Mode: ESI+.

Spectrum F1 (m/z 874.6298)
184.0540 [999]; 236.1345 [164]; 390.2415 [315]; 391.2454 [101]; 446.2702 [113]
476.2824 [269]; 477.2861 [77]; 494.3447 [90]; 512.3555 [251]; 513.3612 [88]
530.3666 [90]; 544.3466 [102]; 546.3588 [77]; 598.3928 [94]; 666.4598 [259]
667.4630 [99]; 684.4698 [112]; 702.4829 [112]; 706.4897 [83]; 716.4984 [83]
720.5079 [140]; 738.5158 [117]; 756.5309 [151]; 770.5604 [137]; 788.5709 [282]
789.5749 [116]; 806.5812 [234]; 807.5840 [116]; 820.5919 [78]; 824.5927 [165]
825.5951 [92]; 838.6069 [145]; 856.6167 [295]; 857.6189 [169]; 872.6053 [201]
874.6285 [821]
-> Neutral losses: H2O to 856.6167, 2 H2O to 838.6069. No confident formula. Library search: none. Retention 267 s.

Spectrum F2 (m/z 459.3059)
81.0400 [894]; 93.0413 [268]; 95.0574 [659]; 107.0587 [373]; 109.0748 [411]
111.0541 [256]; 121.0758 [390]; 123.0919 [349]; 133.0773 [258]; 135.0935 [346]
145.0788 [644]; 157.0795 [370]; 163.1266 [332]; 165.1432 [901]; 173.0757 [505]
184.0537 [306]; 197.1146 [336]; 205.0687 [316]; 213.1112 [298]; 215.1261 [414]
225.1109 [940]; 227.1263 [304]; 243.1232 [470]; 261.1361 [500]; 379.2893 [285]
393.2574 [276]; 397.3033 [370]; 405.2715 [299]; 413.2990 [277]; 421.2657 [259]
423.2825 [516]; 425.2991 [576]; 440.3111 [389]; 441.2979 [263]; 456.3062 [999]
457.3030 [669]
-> Neutral losses: 2 H2O to 423.2825, CH2O2 to 413.2990, 3 H2O to 405.2715. Small ions: 123.0919 C7H11N2+, 121.0758 C7H9N2+. No confident formula. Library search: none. Retention 268 s.

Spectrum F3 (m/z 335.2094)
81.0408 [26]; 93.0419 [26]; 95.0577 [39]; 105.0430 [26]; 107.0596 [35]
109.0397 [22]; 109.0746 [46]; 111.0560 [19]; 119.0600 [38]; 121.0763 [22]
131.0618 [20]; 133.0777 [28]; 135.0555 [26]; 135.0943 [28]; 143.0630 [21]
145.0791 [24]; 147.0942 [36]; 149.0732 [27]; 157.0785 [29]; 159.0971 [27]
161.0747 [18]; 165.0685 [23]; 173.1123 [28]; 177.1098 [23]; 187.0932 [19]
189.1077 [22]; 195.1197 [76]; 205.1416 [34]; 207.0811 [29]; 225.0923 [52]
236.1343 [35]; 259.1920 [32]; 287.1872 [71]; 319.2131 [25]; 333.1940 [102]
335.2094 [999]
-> Small ions: 121.0763 C7H9N2+, 119.0600 C7H7N2+, 111.0560 C5H7N2O+, 109.0397 C5H5N2O+, 107.0596 C6H7N2+. No confident formula. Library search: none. Retention 269 s.

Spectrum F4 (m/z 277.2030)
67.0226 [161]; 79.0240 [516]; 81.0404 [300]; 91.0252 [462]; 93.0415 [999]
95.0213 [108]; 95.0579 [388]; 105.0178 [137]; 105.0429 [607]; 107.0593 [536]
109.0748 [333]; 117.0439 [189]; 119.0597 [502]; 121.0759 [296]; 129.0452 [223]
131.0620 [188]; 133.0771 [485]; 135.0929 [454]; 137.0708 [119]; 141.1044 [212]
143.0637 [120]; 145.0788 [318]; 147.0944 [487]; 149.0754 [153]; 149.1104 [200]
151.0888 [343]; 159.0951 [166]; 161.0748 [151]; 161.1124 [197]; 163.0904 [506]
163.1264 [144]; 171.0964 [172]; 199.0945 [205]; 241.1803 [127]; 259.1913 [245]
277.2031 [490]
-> Neutral losses: H2O to 259.1913, 2 H2O to 241.1803. Small ions: 121.0759 C7H9N2+, 119.0597 C7H7N2+, 117.0439 C7H5N2+. No confident formula. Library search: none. Retention 270 s.

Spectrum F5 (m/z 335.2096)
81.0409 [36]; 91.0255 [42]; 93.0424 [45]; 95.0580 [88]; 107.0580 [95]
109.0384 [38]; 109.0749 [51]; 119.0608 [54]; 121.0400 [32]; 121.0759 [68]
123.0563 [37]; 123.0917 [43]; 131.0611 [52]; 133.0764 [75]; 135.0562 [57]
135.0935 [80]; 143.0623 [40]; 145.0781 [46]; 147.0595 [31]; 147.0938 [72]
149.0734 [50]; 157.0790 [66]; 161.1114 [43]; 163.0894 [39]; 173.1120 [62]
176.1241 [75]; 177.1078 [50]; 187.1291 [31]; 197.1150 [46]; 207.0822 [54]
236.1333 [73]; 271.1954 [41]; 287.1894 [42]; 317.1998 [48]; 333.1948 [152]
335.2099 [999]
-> Small ions: 133.0764 C8H9N2+, 123.0917 C7H11N2+, 121.0759 C7H9N2+, 119.0608 C7H7N2+. No confident formula. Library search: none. Retention 271 s.

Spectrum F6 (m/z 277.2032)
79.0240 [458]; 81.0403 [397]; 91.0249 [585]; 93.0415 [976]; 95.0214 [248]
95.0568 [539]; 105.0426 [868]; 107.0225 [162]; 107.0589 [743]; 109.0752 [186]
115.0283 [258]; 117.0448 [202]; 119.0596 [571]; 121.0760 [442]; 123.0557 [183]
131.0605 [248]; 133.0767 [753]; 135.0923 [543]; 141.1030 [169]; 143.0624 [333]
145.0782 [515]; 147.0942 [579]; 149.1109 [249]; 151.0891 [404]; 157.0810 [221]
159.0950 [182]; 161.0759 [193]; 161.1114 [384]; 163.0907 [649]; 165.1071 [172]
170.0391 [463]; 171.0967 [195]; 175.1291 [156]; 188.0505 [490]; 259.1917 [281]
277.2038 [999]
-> Neutral losses: H2O to 259.1917. Small ions: 141.1030 C7H13N2O+, 131.0605 C8H7N2+, 123.0557 C6H7N2O+, 121.0760 C7H9N2+, 119.0596 C7H7N2+, 117.0448 C7H5N2+, 109.0752 C6H9N2+. No confident formula. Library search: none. Retention 271 s.

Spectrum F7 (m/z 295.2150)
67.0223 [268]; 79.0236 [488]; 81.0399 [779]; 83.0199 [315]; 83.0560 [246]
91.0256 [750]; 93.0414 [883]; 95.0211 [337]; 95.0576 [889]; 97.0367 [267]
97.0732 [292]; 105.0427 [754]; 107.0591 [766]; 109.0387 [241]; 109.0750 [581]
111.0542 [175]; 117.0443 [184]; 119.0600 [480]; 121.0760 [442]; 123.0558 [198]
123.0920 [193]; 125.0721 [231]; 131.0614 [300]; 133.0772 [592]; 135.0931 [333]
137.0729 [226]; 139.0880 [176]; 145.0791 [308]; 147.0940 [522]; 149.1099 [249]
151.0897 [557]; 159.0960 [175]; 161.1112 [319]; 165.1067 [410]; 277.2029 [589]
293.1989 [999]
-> Neutral losses: H2O to 277.2029. Small ions: 123.0920 C7H11N2+, 123.0558 C6H7N2O+, 121.0760 C7H9N2+, 119.0600 C7H7N2+, 117.0443 C7H5N2+. No confident formula. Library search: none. Retention 276 s.

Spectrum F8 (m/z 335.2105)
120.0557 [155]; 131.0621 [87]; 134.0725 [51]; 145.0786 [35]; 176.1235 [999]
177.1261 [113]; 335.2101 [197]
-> Tentative formulas, best first: C14H31N4O3S+ (78% of fragment height). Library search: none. Retention 277 s.

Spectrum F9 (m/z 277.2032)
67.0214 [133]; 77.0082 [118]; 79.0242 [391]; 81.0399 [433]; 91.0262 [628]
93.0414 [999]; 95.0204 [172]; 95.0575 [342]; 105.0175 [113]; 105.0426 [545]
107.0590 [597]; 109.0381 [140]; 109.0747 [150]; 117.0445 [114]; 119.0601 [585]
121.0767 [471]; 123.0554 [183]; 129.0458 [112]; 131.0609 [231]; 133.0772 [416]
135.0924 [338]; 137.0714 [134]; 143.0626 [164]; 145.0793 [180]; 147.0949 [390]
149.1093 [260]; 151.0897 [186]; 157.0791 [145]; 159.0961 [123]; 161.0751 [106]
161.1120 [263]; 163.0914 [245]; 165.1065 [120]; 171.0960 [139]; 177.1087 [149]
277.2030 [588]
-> Small ions: 137.0714 C7H9N2O+, 131.0609 C8H7N2+, 123.0554 C6H7N2O+, 119.0601 C7H7N2+, 117.0445 C7H5N2+. No confident formula. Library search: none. Retention 278 s.

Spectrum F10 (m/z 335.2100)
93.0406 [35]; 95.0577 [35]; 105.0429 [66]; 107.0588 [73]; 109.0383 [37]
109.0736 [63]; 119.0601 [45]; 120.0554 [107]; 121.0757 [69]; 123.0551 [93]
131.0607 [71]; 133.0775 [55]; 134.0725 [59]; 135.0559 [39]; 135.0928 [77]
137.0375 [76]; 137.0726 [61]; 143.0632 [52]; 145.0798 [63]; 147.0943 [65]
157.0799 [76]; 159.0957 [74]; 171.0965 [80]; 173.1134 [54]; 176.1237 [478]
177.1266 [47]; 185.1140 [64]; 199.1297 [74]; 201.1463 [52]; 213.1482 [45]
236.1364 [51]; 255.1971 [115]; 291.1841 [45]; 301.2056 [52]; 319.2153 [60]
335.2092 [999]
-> Small ions: 131.0607 C8H7N2+, 121.0757 C7H9N2+, 120.0554 C6H6N3+, 119.0601 C7H7N2+. No confident formula. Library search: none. Retention 279 s.

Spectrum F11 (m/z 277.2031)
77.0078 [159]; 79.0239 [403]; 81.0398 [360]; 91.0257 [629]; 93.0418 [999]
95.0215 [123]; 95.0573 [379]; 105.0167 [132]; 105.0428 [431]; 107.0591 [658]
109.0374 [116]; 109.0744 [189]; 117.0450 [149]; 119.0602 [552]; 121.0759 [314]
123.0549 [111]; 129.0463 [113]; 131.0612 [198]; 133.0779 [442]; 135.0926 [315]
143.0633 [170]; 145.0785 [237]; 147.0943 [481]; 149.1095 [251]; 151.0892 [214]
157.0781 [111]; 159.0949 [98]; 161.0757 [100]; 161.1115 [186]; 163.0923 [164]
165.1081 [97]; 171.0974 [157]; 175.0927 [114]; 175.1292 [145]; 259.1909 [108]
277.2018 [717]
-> Neutral losses: H2O to 259.1909. Small ions: 121.0759 C7H9N2+, 119.0602 C7H7N2+, 117.0450 C7H5N2+. No confident formula. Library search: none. Retention 280 s.

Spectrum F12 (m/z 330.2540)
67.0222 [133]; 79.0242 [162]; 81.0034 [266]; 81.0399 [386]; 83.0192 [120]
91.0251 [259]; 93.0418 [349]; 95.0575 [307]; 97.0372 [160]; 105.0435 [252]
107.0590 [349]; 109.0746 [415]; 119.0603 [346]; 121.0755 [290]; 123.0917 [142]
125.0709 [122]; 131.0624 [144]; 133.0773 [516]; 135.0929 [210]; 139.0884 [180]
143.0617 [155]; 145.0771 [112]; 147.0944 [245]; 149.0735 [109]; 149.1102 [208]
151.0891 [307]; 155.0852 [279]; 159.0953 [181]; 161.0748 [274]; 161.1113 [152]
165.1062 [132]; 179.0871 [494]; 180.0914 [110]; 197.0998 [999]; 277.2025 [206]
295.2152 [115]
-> Neutral losses: H2O + NH3 to 295.2152. Small ions: 155.0852 C12H11+, 123.0917 C7H11N2+, 121.0755 C7H9N2+, 119.0603 C7H7N2+. No confident formula. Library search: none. Retention 281 s.

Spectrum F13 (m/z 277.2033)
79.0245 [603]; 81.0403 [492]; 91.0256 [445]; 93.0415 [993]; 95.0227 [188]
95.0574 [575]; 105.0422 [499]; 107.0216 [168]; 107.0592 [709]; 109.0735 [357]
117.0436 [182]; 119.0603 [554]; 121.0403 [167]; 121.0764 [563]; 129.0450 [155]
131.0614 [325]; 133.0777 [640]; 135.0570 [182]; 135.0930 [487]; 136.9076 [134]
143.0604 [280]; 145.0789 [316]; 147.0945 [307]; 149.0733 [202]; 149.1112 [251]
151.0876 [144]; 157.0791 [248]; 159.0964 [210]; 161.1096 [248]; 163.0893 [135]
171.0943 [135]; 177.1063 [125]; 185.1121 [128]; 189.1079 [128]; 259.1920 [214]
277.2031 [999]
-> Neutral losses: H2O to 259.1920. Small ions: 121.0764 C7H9N2+, 119.0603 C7H7N2+. No confident formula. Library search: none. Retention 281 s.

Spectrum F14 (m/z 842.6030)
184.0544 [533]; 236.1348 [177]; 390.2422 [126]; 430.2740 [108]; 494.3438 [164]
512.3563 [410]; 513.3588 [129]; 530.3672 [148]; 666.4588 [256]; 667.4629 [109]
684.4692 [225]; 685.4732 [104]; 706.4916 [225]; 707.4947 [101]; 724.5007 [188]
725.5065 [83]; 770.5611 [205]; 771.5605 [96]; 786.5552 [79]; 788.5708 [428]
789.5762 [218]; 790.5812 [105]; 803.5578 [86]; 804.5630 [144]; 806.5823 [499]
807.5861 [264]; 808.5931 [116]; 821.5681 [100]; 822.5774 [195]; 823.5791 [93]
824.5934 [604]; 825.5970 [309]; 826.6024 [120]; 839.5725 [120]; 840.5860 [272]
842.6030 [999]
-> Neutral losses: H2O to 824.5934, 2 H2O to 806.5823, 3 H2O to 788.5708. No confident formula. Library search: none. Retention 281 s.

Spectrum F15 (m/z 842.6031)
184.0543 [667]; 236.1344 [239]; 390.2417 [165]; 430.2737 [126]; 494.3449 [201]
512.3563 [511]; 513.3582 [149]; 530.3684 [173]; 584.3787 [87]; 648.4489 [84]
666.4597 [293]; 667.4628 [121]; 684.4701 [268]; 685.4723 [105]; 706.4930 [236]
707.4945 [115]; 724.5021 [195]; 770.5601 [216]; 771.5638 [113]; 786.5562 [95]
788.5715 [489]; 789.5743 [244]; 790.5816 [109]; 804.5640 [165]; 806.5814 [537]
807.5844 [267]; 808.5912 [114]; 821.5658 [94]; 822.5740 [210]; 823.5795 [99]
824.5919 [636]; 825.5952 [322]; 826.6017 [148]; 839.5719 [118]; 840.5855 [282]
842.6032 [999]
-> Neutral losses: H2O to 824.5919, 2 H2O to 806.5814, 3 H2O to 788.5715. No confident formula. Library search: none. Retention 282 s.

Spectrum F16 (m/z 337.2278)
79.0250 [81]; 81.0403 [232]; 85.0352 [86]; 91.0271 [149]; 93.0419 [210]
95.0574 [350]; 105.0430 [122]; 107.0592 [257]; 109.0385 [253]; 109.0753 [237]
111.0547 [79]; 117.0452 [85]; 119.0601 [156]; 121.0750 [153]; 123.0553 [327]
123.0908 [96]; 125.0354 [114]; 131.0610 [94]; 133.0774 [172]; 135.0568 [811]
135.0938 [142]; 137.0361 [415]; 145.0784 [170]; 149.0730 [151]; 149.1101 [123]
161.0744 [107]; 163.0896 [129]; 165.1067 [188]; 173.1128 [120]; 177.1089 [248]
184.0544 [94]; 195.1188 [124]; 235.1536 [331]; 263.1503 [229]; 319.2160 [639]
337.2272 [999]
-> Neutral losses: H2O to 319.2160. Small ions: 123.0908 C7H11N2+, 119.0601 C7H7N2+, 117.0452 C7H5N2+, 111.0547 C5H7N2O+, 109.0753 C6H9N2+. No confident formula. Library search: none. Retention 284 s.

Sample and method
Source: Cortinarius caperatus
MS platform: impact HD
Sample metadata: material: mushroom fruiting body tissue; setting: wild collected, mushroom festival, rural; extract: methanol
Dataset: Mount Pisgah Mushrooms 2019 Samples
